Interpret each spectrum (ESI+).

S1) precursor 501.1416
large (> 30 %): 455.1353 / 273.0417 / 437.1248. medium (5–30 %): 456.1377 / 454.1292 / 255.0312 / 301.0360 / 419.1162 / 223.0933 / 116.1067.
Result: Precursor loses CH2O2 to 455.1353, CH2O2 + H2O to 437.1248. Low-mass fragments fit 116.1067 C6H14NO+. Formula candidates: C24H26FN4O3S2+, score 0.12. Retention time: 1.5 min.

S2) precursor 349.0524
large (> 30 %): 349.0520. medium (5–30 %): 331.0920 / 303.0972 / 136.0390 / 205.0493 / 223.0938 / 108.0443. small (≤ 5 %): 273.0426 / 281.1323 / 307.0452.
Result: Best ion formula, uncertain: C14H14NaO9+. Another ion of the same compound would help confirm this. Retention time: 1.4 min.

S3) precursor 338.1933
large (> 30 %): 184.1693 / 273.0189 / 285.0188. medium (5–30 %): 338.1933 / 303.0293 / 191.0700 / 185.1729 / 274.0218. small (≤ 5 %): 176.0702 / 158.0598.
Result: Composition C16H29NNaO5+; not identified further. Another ion of the same compound would help confirm this. Retention time: 0.9 min.

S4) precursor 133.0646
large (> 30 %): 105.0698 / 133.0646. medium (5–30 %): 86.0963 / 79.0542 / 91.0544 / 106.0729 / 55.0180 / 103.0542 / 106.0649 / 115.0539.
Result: Precursor loses CO to 105.0698. Low-mass fragments fit 115.0539 C9H7+, 105.0698 C8H9+, 103.0542 C8H7+, 91.0544 C7H7+, 86.0963 C5H12N+, 79.0542 C6H7+, 55.0180 C3H3O+. Often a marker: 86.0963 (leucine or isoleucine immonium); isomers are possible. Retention time: 0.9 min.

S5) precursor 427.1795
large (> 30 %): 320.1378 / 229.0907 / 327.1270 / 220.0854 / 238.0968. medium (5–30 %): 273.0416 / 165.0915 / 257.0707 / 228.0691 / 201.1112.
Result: Not annotated. Retention time: 1.6 min.

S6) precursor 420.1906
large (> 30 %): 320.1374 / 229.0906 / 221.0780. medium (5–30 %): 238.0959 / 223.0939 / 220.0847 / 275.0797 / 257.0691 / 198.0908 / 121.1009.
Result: Low-mass fragments fit 121.1009 C9H13+. Retention time: 1.3 min.

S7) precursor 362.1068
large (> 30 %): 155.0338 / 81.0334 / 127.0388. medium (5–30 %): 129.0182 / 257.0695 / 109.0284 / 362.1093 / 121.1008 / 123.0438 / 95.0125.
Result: Formula candidates: C14H20NO10+, score 0.71. Under C14H20NO10+: main product ions: 155.0338 C7H7O4+, 129.0182 C5H5O4+, 127.0388 C6H7O3+, 123.0438 C7H7O2+, 121.1008 C9H13+, 109.0284 C6H5O2+, 95.0125 C5H3O2+, 81.0334 C5H5O+. Retention time: 1.3 min.

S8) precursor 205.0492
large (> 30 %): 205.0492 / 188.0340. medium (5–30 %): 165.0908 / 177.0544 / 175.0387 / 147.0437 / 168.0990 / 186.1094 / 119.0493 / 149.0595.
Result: Best ion formula, uncertain: C11H9O4+. Possibly formed in the source. Retention time: 1.4 min.

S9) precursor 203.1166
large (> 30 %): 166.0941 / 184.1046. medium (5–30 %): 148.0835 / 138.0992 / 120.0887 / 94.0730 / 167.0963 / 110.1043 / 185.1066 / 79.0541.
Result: Low-mass fragments fit 79.0541 C6H7+. Retention time: 1.5 min.

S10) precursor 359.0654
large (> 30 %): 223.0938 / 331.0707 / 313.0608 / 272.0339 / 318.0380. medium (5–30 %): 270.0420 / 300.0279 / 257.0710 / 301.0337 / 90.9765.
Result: Precursor loses CO to 331.0707, CH2O2 to 313.0608. Retention time: 1.3 min.

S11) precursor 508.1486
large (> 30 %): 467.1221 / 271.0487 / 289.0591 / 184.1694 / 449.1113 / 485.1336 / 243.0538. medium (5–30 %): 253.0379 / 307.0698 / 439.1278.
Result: Formula candidates: C20H32NO10P2+, score 0.12; C25H28NNaO7P+, score 0.09. Retention time: 1.0 min.

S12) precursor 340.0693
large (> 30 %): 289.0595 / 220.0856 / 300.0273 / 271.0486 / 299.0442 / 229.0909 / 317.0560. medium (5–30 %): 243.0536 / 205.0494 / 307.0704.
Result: Likely metal adduct ion. Confidence 0.53. Retention time: 1.7 min.

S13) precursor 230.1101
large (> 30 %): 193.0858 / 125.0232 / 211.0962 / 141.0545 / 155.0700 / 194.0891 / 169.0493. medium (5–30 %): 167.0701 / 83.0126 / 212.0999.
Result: Likely formula C11H16O5 ([M+H]+, ion C11H17O5+). Likely class: Pyrans. What was isolated is the M+1 isotope of that ion. Confidence 0.93. Retention time: 1.5 min.

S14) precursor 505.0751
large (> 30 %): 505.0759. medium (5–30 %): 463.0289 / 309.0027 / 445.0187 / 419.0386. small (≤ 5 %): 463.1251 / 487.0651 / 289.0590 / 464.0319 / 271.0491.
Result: Precursor loses H2O to 487.0651, C3H6 to 463.0289. Formula candidates: C18H21N2O13S+, score 0.10. Retention time: 0.9 min.

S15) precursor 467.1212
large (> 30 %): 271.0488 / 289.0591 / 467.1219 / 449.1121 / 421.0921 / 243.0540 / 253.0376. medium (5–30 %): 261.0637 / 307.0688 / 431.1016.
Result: Not annotated. Retention time: 1.0 min.

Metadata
Species: Alternaria
MS platform: Q Exactive
Time: 3 weeks
Material: fungal culture extract
Extract: ethyl acetate
Method: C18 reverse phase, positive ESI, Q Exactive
Dataset: Chemical and Genetic Fungal Diversity
Tags: LCMS, ALTERNARIA
